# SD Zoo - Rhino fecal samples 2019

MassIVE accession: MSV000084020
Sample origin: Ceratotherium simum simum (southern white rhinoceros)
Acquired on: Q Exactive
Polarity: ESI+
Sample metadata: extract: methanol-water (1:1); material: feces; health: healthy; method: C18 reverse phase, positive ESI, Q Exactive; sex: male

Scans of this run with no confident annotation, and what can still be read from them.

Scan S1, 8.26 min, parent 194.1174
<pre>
- 58.0656 (0.185) [C3H8N+]
- 93.0710 (0.012)
- 107.0490 (0.028) [C7H7O+ (loss of C4H9NO)]
- 116.1302 (0.015)
- 135.0440 (0.615) [C8H7O2+ (loss of C3H9N)]
- 189.9256 (0.015)
- 194.1175 (1.000) [C11H16NO2+ precursor]
</pre>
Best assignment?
Tentatively (4-carboxyphenyl)methyl-trimethylazanium, C[N+](C)(C)Cc1ccc(C(=O)O)cc1 (C11H16NO2, [M]+).
Ranked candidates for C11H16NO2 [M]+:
(4-carboxyphenyl)methyl-trimethylazanium, C[N+](C)(C)Cc1ccc(C(=O)O)cc1 0.58
(3-carboxyphenyl)methyl-trimethylazanium, C[N+](C)(C)Cc1cccc(C(=O)O)c1 0.06
something else 0.36

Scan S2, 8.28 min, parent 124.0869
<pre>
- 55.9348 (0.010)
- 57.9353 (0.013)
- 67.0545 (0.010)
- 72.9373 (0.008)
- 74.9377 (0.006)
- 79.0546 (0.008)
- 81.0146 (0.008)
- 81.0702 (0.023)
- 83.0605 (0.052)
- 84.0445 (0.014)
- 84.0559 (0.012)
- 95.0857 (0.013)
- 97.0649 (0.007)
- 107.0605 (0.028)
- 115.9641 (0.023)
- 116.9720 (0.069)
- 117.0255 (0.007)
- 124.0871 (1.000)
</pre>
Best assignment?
The ion is C6H10N3+.

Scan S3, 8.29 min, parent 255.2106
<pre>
- 81.0703 (0.052) [C6H9+]
- 95.0857 (0.046) [C7H11+]
- 104.8967 (0.038)
- 123.0417 (0.049)
- 145.1012 (0.087) [C11H13+]
- 147.1169 (0.112) [C11H15+]
- 159.1168 (0.068) [C12H15+ (loss of C7H12)]
- 161.1318 (0.077) [C12H17+ (loss of C7H10)]
- 173.1323 (0.111) [C13H17+ (loss of C6H10)]
- 255.2111 (1.000) [C19H27+ precursor]
</pre>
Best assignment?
Tentatively androst-5-en-3beta,17beta-diol, CC12CCC(O)CC1=CCC1C2CCC2(C)C(O)CCC12 or a related isomer (C19H30O2, [M+H-2H2O]+). Likely class: Steroids and steroid derivatives.
Ranked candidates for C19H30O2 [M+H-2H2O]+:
androst-5-en-3beta,17beta-diol, CC12CCC(O)CC1=CCC1C2CCC2(C)C(O)CCC12 0.38
CC12C=CCC1C1C(O)CC3CC(O)CCC3(C)C1CC2 0.13
Cetadiol, CC12CCC3C(CC=C4CC(O)CCC43C)C1CC(O)C2 0.05
something else 0.44

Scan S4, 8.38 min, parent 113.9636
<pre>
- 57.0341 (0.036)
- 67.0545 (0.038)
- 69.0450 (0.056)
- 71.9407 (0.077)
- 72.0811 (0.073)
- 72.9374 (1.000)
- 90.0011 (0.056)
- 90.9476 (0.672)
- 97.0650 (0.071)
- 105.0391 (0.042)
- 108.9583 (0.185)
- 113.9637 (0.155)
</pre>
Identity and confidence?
Probably not a sample metabolite as such: iron adduct ion, FeC2H4NO+.

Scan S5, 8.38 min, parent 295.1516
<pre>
- 90.9767 (0.556)
- 123.0415 (0.643) [C5H8NaO2+]
- 137.0572 (0.089) [C6H10NaO2+]
- 158.9642 (0.117)
- 179.0679 (0.286) [C8H12NaO3+]
- 181.0833 (0.081) [C8H14NaO3+]
- 195.0988 (0.233) [C9H16NaO3+]
- 207.1001 (0.074) [C10H16NaO3+ (loss of C4H8O2)]
- 237.1099 (0.888) [C11H18NaO4+ (loss of C3H6O)]
- 295.1514 (1.000) [C14H24NaO5+ precursor]
</pre>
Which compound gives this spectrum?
Tentative composition C14H24NaO5+.

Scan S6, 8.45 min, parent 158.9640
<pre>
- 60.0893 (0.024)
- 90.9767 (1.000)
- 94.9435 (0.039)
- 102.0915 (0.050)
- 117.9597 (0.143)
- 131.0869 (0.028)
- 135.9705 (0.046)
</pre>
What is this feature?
Likely inorganic or metal-containing ion.

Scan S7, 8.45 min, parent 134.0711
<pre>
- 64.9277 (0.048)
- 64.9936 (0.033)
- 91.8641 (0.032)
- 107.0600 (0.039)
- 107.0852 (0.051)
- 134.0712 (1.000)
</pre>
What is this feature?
Tentative composition C7H8N3+. A better scan would help confirm this.

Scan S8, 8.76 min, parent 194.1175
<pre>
- 58.0656 (0.141) [C3H8N+]
- 59.0737 (0.017)
- 68.0727 (0.018)
- 97.9988 (0.018)
- 107.0490 (0.028) [C7H7O+ (loss of C4H9NO)]
- 135.0441 (0.629) [C8H7O2+ (loss of C3H9N)]
- 194.1176 (1.000) [C11H16NO2+ precursor]
</pre>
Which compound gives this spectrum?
Tentatively (4-carboxyphenyl)methyl-trimethylazanium, C[N+](C)(C)Cc1ccc(C(=O)O)cc1 (C11H16NO2, [M]+).
Ranked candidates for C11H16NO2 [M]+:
(4-carboxyphenyl)methyl-trimethylazanium, C[N+](C)(C)Cc1ccc(C(=O)O)cc1 0.58
(3-carboxyphenyl)methyl-trimethylazanium, C[N+](C)(C)Cc1cccc(C(=O)O)c1 0.06
something else 0.36
